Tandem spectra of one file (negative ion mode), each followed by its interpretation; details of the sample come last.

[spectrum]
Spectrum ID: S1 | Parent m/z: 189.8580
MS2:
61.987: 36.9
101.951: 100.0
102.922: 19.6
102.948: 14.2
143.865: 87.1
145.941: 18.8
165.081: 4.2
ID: Reads as inorganic or metal-containing ion. The spectrum may be mixed. RT = 8.5 min CE 30.

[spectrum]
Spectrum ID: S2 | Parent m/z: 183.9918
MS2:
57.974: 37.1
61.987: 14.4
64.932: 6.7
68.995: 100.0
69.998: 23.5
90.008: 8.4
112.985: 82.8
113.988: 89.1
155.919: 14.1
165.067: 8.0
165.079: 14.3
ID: Ion formula C3HF6O2-; adduct and structure open. What was isolated is the M+1 isotope of that ion. RT = 8.5 min CE 30.

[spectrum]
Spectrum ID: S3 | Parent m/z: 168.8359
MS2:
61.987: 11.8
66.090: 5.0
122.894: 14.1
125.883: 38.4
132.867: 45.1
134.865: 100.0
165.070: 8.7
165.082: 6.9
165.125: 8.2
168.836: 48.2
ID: Reads as inorganic or metal-containing ion. RT = 8.5 min CE 30.

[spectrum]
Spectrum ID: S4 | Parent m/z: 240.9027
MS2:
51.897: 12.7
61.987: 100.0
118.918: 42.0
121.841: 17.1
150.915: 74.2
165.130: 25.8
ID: Reads as inorganic or metal-containing ion. RT = 8.5 min CE 30.

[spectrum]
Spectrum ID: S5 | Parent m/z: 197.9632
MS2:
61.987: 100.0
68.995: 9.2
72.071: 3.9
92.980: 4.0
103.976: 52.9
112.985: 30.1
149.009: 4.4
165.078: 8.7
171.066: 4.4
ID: Probably not a sample metabolite as such: salt cluster ion, C2NO5F3Na-. RT = 8.6 min CE 30.

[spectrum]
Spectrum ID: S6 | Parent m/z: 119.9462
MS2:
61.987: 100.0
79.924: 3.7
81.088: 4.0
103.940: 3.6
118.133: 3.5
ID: Reads as inorganic or metal-containing ion. RT = 8.6 min CE 30.

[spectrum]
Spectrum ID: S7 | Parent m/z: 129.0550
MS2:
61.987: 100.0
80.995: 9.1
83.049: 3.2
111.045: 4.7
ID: Tentative composition C6H9O3-. Some main peaks are unassigned, so the spectrum may be mixed. RT = 8.6 min CE 30.

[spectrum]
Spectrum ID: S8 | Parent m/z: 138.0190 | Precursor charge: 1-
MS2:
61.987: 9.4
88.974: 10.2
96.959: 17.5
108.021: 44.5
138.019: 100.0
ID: Tentative composition C6H4NO3-. RT = 8.6 min CE 30.

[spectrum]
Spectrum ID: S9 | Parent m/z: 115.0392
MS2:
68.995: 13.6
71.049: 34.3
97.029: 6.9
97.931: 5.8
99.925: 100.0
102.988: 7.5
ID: Ion formula C5H7O3-; adduct and structure open. Some main peaks are unassigned, so the spectrum may be mixed. RT = 8.7 min CE 30.

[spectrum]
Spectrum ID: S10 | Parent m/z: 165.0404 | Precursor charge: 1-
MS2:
74.990: 6.6
121.029: 10.4
136.932: 36.4
149.009: 100.0 = C4H5O6- (loss of CH4)
165.041: 11.2 = C5H9O6- precursor
ID: [M-H]- of C5H10O6; best candidate, uncertain: Xylonic acid, O=C(O)C(O)C(O)C(O)CO. This spectrum alone may not be enough to confirm it. The spectrum may be mixed. RT = 8.8 min CE 30.
Chance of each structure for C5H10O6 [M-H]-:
- Xylonic acid, O=C(O)C(O)C(O)C(O)CO (0.53)
- other (0.47)

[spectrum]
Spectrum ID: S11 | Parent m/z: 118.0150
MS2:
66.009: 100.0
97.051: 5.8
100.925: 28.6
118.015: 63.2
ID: Tentative composition C3H4NO4-. A better scan would help confirm this. The spectrum may be mixed. RT = 8.8 min CE 30.

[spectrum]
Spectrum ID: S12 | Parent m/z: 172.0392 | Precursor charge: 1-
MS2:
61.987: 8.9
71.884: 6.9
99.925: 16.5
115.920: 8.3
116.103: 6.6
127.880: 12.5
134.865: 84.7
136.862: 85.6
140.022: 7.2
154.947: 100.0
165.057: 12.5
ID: Reads as inorganic or metal-containing ion. The spectrum may be mixed. RT = 8.8 min CE 30.

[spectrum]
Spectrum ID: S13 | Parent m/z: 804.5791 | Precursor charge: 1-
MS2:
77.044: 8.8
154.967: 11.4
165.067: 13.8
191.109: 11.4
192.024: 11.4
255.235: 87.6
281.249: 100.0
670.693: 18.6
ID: Tentative composition C43H83NO10P-. RT = 9.0 min CE 30.

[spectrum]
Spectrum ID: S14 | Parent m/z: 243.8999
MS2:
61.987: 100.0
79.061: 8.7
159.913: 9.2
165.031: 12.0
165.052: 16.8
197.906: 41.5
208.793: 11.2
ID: Reads as inorganic or metal-containing ion. RT = 9.1 min CE 30.

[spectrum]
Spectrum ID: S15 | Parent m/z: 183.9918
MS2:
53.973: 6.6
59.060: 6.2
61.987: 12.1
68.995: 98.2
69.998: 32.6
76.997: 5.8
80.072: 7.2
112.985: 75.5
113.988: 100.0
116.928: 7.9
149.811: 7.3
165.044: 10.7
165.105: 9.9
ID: Ion formula C3HF6O2-; adduct and structure open. What was isolated is the M+1 isotope of that ion. RT = 9.2 min CE 30.

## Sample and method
Sample origin: Homo sapiens
Acquired on: Thermo Q Exactive Orbitrap
Sample metadata: method: negative mode, reversed phase; material: cultured cells; time: 24 h; treatment: normoxia (control); strain: T24 bladder cancer cell line; sample source: T24 cells
Title: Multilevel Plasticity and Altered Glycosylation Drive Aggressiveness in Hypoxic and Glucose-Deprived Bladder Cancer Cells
